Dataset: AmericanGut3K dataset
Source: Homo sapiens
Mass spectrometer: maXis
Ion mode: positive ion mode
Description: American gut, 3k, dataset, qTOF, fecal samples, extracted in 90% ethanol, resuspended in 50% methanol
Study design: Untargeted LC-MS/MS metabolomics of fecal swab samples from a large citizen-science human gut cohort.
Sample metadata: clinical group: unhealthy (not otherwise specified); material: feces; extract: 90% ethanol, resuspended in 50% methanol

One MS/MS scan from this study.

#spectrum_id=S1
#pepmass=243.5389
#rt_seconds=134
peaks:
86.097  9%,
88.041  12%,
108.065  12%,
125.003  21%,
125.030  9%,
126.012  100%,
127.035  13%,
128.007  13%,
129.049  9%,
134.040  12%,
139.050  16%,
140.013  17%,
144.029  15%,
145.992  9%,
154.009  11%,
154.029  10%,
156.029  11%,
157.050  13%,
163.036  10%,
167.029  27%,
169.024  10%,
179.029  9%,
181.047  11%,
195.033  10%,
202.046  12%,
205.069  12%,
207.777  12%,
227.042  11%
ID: Not annotated.
